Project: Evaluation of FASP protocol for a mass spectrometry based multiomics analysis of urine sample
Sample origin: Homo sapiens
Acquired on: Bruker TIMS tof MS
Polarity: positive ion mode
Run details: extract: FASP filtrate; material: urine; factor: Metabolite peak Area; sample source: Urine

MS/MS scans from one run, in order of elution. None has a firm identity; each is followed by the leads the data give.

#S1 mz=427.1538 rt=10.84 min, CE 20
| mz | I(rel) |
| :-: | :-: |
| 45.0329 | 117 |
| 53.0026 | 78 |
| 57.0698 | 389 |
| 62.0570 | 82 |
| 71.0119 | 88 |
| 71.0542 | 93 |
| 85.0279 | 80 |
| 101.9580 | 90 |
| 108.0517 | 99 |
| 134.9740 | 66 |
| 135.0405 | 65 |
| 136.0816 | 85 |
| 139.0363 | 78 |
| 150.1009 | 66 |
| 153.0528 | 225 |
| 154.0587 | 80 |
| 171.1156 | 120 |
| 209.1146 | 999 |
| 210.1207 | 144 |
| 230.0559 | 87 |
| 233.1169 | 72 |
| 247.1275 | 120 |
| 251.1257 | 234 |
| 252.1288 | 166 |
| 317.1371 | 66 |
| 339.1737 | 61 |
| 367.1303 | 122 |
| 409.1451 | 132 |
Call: Tentative composition C20H27O10+. This scan alone may not settle the call.
Fragment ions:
  409.1451 = C20H25O9+ (loss of H2O)
  317.1371 = C18H21O5+
  251.1257 = C14H19O4+
  233.1169 = C14H17O3+
  209.1146 = C12H17O3+
  171.1156 = C13H15+
  153.0528 = C8H9O3+
  85.0279 = C4H5O2+
  71.0119 = C3H3O2+
  57.0698 = C4H9+
  53.0026 = C3HO+
  45.0329 = C2H5O+

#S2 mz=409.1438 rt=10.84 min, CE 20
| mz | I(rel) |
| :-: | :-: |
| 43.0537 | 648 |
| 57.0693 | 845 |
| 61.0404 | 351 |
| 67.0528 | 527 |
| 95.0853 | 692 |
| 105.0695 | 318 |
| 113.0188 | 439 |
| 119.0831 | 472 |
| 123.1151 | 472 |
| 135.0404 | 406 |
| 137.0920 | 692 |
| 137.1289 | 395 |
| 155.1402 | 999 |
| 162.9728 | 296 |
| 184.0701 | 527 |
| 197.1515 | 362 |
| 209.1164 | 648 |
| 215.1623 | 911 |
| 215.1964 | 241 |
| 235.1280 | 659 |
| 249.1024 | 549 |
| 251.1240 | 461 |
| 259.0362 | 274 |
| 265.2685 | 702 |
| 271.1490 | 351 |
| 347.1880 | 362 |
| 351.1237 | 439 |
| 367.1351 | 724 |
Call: Mass differences fit C2H2O to 367.1351. Fragments with one fitting formula: 57.0693 C4H9+, 43.0537 C3H7+. Formula: undetermined. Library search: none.

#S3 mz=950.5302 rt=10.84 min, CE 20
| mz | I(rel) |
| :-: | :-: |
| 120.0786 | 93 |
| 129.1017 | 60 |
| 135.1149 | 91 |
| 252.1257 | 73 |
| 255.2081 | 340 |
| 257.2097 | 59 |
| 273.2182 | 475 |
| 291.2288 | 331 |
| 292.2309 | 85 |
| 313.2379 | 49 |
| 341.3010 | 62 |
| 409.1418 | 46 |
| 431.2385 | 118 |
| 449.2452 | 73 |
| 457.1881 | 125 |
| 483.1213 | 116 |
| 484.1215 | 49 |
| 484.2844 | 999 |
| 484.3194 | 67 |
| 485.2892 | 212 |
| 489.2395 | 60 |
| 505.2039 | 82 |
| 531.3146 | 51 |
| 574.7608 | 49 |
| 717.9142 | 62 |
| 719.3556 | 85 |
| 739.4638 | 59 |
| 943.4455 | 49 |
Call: Tentatively Androsterone glucuronide, CC12CCC3C(CCC4CC(OC5OC(C(=O)O)C(O)C(O)C5O)CCC43C)C1CCC2=O or a related isomer (C25H38O8, [2M+NH4]+). Another ion of the same compound would help confirm this.
Fragment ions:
  739.4638 = C40H67O12+
  719.3556 = C38H55O13+
  531.3146 = C27H47O10+
  489.2395 = C34H33O3+
  449.2452 = C32H33O2+
  409.1418 = C27H21O4+
  341.3010 = C21H41O3+
  313.2379 = C18H33O4+
  291.2288 = C19H31O2+
  273.2182 = C19H29O+
  255.2081 = C19H27+
  135.1149 = C10H15+
  120.0786 = C8H10N+

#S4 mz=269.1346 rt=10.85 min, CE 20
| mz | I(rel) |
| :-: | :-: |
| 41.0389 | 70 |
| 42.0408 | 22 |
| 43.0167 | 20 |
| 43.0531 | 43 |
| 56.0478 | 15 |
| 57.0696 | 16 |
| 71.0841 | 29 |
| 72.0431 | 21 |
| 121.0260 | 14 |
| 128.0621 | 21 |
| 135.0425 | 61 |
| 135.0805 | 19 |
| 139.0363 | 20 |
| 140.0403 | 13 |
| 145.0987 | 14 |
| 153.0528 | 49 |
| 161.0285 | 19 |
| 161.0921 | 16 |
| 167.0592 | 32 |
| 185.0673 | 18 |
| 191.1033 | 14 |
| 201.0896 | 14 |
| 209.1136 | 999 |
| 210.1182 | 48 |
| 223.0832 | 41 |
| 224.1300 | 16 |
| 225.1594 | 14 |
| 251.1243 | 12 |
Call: Tentative composition C14H21O5+. Some main peaks are unassigned, so the spectrum may be mixed.

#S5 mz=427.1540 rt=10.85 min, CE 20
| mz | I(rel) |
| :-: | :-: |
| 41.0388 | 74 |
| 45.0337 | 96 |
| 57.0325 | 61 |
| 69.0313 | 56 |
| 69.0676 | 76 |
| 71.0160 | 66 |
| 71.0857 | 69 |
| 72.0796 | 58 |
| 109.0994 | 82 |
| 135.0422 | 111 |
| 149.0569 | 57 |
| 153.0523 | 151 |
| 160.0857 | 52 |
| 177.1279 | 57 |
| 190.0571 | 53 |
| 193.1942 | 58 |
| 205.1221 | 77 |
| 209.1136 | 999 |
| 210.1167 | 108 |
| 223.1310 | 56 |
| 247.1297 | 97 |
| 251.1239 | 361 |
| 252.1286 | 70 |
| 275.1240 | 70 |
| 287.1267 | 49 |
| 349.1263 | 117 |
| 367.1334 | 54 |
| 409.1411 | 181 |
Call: Tentative composition C20H27O10+. This scan alone may not settle the call. Some main peaks are unassigned, so the spectrum may be mixed.

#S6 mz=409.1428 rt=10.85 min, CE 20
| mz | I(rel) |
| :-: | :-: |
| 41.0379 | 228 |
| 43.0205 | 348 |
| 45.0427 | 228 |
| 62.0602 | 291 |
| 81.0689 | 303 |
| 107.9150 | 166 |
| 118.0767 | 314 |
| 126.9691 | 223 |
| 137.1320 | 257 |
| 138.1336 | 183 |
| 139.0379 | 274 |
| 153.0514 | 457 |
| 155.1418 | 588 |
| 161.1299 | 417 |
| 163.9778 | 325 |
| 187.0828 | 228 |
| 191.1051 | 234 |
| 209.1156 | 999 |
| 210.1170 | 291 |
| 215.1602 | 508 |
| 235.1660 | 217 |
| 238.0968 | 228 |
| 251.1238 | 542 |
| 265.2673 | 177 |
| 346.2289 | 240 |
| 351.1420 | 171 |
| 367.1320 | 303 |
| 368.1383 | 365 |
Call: Tentative composition C20H25O9+. Another ion of the same compound would help confirm this. Some main peaks are unassigned, so the spectrum may be mixed.

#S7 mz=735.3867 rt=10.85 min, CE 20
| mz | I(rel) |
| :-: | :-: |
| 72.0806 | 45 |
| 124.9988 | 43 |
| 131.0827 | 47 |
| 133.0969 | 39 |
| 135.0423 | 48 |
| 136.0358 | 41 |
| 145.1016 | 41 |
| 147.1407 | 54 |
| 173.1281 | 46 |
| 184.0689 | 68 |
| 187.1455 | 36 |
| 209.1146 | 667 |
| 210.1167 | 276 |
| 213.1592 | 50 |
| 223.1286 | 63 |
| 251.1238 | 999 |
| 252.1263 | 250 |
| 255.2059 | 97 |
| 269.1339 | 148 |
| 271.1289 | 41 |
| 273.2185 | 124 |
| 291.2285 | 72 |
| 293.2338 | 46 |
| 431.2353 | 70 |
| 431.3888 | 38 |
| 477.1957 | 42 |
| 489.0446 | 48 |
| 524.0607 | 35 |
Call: Formula: undetermined. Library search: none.

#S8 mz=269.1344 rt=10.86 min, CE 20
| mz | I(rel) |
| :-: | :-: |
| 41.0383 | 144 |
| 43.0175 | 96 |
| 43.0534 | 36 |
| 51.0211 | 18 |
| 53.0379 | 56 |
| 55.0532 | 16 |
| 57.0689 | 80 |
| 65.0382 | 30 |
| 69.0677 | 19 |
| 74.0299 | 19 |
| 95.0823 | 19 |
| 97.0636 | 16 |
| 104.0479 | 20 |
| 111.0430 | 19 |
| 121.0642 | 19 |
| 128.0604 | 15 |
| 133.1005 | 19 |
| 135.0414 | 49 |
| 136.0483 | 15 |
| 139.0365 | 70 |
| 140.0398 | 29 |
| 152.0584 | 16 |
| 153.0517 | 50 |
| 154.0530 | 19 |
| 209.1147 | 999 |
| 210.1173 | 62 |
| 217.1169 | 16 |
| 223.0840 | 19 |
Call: Tentative composition C14H21O5+.
Ranked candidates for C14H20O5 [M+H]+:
  0.48 CCCCCc1oc(CCC(=O)O)c(C(=O)O)c1C
  0.52 something else
Fragment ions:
  209.1147 = C12H17O3+ (loss of C2H4O2)
  139.0365 = C7H7O3+
  57.0689 = C4H9+
  53.0379 = C4H5+
  43.0175 = C2H3O+
  41.0383 = C3H5+

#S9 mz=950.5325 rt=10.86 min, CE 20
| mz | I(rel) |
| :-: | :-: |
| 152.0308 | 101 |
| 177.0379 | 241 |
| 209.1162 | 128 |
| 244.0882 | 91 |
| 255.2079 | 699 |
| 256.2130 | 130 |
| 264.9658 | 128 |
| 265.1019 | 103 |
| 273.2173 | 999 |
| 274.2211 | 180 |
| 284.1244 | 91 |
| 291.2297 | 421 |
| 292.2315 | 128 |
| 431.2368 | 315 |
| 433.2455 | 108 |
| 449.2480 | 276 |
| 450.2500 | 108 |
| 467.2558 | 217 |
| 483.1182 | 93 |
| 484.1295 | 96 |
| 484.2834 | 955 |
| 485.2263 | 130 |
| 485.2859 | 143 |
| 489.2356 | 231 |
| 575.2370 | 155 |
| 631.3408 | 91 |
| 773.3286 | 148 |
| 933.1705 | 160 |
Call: Tentatively Androsterone glucuronide, CC12CCC3C(CCC4CC(OC5OC(C(=O)O)C(O)C(O)C5O)CCC43C)C1CCC2=O or a related isomer (C25H38O8, [2M+NH4]+). Another ion of the same compound would help confirm this.
Fragment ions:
  631.3408 = C35H51O10+
  467.2558 = C32H35O3+
  291.2297 = C19H31O2+
  273.2173 = C19H29O+
  265.1019 = C21H13+
  264.9658 = C3H5O14+
  255.2079 = C19H27+
  209.1162 = C12H17O3+
  177.0379 = C6H9O6+

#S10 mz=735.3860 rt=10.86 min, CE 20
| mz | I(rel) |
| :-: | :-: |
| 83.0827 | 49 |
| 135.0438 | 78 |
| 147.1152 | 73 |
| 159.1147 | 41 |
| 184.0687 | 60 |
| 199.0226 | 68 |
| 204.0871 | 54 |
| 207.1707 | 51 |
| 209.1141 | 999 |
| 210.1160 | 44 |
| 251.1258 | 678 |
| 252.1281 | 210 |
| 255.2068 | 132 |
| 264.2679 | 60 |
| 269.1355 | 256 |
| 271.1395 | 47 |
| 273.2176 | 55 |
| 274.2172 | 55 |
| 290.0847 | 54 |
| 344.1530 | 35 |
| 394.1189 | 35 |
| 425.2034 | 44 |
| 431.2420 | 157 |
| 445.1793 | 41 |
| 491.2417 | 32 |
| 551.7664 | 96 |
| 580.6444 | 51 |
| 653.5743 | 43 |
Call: Formula: undetermined. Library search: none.

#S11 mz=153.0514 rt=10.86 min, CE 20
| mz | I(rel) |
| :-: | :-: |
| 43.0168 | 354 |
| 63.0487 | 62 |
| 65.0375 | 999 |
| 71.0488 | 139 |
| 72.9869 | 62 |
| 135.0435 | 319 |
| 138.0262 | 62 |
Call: Tentative composition C8H9O3+.
Fragment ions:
  135.0435 = C8H7O2+ (loss of H2O)
  71.0488 = C4H7O+ (loss of C4H2O2)
  65.0375 = C5H5+ (loss of C3H4O3)
  43.0168 = C2H3O+

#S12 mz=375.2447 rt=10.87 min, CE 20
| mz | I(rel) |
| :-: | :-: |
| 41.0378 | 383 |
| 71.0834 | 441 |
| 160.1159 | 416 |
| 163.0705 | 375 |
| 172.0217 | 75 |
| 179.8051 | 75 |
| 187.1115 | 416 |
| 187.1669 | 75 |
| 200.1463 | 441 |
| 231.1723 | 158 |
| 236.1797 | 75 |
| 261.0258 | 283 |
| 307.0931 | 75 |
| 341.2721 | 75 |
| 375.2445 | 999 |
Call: Fragments with one fitting formula: 71.0834 C5H11+, 41.0378 C3H5+. Candidate ion formulas, none certain: C22H35N2OS+ 0.22. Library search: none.

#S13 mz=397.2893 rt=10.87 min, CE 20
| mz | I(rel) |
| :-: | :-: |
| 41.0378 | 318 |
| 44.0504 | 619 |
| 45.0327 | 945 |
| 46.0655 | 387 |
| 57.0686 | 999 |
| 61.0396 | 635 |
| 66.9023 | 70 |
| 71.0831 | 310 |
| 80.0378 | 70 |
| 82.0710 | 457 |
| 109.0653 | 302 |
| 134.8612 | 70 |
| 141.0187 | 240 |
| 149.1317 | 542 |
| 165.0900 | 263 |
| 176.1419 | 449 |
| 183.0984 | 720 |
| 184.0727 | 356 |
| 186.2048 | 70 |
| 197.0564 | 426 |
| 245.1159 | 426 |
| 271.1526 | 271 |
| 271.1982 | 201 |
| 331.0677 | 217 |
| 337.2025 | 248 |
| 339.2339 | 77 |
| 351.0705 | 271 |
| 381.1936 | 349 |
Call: Fragments with one fitting formula: 57.0686 C4H9+, 46.0655 C2H8N+, 45.0327 C2H5O+, 44.0504 C2H6N+, 41.0378 C3H5+. Formula: undetermined. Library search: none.

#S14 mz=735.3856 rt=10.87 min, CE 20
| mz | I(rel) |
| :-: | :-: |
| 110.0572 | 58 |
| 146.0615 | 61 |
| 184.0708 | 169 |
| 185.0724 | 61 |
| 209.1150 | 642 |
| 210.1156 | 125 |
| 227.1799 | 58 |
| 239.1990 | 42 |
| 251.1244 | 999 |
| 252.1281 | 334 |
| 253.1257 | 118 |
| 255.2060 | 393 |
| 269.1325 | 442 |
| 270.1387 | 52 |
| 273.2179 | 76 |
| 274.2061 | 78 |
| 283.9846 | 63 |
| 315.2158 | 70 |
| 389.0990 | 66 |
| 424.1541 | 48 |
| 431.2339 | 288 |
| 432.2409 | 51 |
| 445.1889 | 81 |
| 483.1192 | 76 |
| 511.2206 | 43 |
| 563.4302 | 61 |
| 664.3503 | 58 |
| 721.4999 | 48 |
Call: Formula: undetermined. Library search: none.

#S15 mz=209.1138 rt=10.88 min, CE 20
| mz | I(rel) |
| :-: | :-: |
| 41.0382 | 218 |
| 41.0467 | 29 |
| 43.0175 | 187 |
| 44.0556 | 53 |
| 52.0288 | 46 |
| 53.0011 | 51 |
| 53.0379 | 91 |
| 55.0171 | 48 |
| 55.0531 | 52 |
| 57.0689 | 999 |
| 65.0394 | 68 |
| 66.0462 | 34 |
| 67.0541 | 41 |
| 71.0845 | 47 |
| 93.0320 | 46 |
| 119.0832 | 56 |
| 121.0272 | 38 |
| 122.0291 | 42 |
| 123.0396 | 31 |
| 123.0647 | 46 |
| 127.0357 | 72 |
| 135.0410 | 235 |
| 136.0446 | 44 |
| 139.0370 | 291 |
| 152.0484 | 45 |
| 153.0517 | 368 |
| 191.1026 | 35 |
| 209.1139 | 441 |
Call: Likely formula C12H16O3 ([M+H]+, ion C12H17O3+).
Fragment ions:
  209.1139 = precursor
  139.0370 = C7H7O3+ (loss of C5H10)
  119.0832 = C9H11+ (loss of C3H6O3)
  93.0320 = C6H5O+
  71.0845 = C5H11+
  67.0541 = C5H7+
  65.0394 = C5H5+
  57.0689 = C4H9+
  55.0531 = C4H7+
  55.0171 = C3H3O+
  53.0379 = C4H5+
  53.0011 = C3HO+
  43.0175 = C2H3O+
  41.0382 = C3H5+

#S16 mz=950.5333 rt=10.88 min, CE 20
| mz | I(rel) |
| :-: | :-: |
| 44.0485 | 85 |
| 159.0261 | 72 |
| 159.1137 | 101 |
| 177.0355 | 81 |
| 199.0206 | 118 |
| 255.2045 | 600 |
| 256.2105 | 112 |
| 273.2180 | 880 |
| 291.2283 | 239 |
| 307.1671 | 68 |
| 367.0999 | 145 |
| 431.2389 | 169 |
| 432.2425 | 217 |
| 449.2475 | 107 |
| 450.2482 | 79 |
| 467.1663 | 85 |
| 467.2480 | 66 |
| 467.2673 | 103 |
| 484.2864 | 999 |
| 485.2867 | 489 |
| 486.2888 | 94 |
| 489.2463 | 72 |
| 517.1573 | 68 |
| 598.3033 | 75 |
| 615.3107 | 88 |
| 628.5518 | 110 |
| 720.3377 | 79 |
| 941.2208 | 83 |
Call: Tentative composition C50H80NO16+. Another ion of the same compound would help confirm this.
Fragment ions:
  720.3377 = C33H54NO16+
  615.3107 = C34H47O10+
  467.2673 = C36H35+
  467.2480 = C21H39O11+
  450.2482 = C24H36NO7+
  432.2425 = C17H38NO11+
  367.0999 = C17H19O9+
  307.1671 = C21H23O2+
  291.2283 = C19H31O2+
  273.2180 = C19H29O+
  199.0206 = C8H7O6+
  159.0261 = C6H7O5+
  44.0485 = C2H6N+

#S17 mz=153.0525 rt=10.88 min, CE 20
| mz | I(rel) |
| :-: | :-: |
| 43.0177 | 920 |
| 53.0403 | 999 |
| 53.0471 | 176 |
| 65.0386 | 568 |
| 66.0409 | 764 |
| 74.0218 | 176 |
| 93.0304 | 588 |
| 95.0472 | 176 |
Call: Tentative composition C8H9O3+. May be an in-source fragment. Some main peaks are unassigned, so the spectrum may be mixed.

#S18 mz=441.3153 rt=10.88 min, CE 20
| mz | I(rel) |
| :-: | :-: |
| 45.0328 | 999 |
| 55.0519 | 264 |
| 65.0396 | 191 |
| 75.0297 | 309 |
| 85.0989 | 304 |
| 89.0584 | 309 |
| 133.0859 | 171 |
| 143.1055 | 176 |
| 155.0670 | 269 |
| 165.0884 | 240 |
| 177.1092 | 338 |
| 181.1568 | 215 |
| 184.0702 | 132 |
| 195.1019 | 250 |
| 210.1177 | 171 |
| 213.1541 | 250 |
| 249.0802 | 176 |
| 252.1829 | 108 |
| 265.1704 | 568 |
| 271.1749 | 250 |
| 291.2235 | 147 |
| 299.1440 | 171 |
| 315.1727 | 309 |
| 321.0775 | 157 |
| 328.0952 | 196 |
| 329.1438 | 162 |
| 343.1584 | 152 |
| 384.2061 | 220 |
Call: Fragments with one fitting formula: 89.0584 C4H9O2+, 85.0989 C6H13+, 65.0396 C5H5+, 45.0328 C2H5O+. Commonly read as 89.0584 (polyethylene glycol unit), though other structures fit. Formula: undetermined. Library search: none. The spectrum may be mixed.

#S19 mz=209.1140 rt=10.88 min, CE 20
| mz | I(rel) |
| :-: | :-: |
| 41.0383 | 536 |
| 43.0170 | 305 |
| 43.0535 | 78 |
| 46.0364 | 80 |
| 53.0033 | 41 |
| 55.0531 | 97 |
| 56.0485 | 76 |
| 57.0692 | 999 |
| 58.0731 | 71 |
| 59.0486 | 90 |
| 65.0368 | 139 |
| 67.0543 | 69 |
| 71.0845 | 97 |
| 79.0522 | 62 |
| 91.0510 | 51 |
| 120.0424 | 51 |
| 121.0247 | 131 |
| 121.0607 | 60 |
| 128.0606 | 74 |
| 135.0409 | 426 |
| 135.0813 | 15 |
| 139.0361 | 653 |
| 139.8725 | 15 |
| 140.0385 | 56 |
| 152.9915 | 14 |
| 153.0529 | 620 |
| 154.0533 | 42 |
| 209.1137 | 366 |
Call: Likely formula C12H16O3 ([M+H]+, ion C12H17O3+).
Fragment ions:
  209.1137 = precursor
  153.0529 = C8H9O3+ (loss of C4H8)
  79.0522 = C6H7+
  71.0845 = C5H11+
  67.0543 = C5H7+
  65.0368 = C5H5+
  59.0486 = C3H7O+
  57.0692 = C4H9+
  55.0531 = C4H7+
  53.0033 = C3HO+
  43.0535 = C3H7+
  43.0170 = C2H3O+
  41.0383 = C3H5+
